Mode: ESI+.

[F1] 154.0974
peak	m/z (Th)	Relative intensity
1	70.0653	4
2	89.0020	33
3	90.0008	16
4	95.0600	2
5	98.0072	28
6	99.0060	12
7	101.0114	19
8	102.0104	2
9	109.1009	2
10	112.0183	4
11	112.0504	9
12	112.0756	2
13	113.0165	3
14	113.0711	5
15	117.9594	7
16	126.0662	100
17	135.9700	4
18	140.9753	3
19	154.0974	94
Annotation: Ion C7H12N3O+, likely [M+H]+ of C7H11N3O; structure open. It comes off at 6.8 min.

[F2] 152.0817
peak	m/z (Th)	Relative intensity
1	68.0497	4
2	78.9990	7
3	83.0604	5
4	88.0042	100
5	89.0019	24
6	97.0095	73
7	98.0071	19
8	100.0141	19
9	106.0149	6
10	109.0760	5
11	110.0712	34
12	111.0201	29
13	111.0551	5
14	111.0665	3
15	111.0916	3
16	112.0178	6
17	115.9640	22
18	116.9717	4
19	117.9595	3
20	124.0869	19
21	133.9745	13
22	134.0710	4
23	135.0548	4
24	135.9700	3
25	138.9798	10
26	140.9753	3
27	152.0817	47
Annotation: Tentative composition C7H10N3O+. It comes off at 6.8 min.

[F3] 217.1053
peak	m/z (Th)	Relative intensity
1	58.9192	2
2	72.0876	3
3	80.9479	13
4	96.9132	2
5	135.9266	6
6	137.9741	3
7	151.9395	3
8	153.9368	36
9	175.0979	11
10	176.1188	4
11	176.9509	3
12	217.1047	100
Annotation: Likely inorganic or metal-containing ion. A better scan would help confirm this. Estimated probability 0.78. It comes off at 6.8 min.

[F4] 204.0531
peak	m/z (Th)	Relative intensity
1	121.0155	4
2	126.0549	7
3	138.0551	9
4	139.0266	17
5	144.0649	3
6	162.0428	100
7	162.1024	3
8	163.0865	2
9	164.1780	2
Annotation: Likely calcium adduct ion: CaC4H12N4O3+. Estimated probability 0.60. It comes off at 6.7 min.

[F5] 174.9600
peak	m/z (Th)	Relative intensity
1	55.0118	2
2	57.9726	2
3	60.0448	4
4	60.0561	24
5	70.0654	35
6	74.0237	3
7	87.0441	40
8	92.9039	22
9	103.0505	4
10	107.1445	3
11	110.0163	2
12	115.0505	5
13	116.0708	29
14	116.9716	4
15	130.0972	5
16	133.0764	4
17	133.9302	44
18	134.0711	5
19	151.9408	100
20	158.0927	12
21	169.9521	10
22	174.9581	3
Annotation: Likely inorganic or metal-containing ion. Estimated probability 0.80. It comes off at 6.8 min.

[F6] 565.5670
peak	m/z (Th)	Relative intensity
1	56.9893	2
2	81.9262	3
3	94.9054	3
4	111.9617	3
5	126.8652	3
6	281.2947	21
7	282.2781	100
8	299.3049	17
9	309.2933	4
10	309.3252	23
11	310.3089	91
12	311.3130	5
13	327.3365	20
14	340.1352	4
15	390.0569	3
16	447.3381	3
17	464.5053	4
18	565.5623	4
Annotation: Likely N-[2-(hexadecanoylamino)ethyl]octadecanamide, CCCCCCCCCCCCCCCCCC(=O)NCCNC(=O)CCCCCCCCCCCCCCC or a close isomer (C36H72N2O2, [M+H]+). Estimated probability 0.73. It comes off at 6.7 min.
Peak assignments: 281.2947 C18H37N2+; 282.2781 C18H36NO+; 299.3049 C18H39N2O+; 309.3252 C20H41N2+; 310.3089 C20H40NO+; 327.3365 C20H43N2O+; 565.5623 precursor
Candidates for C36H72N2O2 [M+H]+, with the chance of each: 0.73 N-[2-(hexadecanoylamino)ethyl]octadecanamide, CCCCCCCCCCCCCCCCCC(=O)NCCNC(=O)CCCCCCCCCCCCCCC; 0.27 something else

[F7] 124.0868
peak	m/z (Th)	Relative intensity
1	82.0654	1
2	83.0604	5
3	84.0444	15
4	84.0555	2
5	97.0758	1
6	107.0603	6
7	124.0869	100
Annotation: Composition C6H10N3+; not identified further. It comes off at 6.8 min.

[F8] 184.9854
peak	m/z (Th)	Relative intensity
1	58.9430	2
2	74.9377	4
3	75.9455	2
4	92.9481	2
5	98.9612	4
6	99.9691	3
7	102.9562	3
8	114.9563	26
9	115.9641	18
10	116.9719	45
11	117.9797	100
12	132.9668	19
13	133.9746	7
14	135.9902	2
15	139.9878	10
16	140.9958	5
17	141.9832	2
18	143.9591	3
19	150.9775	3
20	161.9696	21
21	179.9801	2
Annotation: Likely inorganic or metal-containing ion. Estimated probability 0.80. It comes off at 6.8 min.

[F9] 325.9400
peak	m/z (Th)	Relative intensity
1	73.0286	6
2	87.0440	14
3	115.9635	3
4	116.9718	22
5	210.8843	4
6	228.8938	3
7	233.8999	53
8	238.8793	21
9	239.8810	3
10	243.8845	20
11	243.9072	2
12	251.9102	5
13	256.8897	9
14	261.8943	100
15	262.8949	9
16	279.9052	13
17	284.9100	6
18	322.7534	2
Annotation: Likely inorganic or metal-containing ion. Estimated probability 0.80. It comes off at 6.7 min.

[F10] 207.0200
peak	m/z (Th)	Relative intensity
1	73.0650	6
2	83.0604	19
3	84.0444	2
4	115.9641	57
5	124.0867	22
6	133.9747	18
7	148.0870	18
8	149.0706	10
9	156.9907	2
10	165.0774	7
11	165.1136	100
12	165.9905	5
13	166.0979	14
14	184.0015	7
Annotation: No confident match or formula. It comes off at 6.7 min.

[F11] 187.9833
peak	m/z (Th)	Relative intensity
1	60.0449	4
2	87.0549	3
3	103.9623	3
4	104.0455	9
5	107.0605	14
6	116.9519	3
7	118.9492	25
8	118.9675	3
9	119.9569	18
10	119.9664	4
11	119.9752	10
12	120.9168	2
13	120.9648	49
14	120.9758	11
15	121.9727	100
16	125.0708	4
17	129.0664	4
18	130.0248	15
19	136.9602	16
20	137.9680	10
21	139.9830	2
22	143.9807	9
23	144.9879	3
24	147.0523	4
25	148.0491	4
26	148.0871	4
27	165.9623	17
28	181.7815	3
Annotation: Likely inorganic or metal-containing ion. Estimated probability 0.80. It comes off at 6.8 min.

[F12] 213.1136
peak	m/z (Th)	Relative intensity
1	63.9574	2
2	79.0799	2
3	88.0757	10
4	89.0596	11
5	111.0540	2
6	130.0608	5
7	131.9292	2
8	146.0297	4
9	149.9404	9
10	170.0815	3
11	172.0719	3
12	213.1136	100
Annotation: Likely inorganic or metal-containing ion. A better scan would help confirm this. Estimated probability 0.78. It comes off at 6.8 min.

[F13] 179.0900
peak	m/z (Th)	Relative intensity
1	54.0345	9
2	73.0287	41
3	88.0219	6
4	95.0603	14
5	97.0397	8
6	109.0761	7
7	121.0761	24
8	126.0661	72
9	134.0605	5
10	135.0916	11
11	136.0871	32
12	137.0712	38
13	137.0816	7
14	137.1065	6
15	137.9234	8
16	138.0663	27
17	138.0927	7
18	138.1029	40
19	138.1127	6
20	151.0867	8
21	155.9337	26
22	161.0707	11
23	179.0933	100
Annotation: Fragments with one fitting formula: 126.0661 C5H8N3O+, 109.0761 C6H9N2+, 97.0397 C4H5N2O+, 95.0603 C5H7N2+, 73.0287 C3H5O2+, 54.0345 C3H4N+. It comes off at 6.8 min.

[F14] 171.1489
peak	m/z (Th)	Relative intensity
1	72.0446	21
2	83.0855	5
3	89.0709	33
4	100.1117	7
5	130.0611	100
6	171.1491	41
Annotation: Ion C9H19N2O+, likely [M+H]+ of C9H18N2O; structure open. Some main peaks are unassigned, so the spectrum may be mixed. It comes off at 6.9 min.

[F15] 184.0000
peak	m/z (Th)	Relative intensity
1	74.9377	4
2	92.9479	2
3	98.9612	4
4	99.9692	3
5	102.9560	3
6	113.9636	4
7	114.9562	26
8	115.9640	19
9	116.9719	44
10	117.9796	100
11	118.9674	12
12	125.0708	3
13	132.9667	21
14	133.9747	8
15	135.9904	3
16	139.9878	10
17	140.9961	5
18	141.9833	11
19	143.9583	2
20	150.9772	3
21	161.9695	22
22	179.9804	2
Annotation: Likely inorganic or metal-containing ion. Estimated probability 0.80. It comes off at 6.7 min.

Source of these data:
Source given for the study: environmental samples
Mass spectrometer: Q Exactive
Preparation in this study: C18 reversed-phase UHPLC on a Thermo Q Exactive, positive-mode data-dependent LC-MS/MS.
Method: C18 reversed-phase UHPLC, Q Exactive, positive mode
Title: EMP 500 Metabolomics
Tags: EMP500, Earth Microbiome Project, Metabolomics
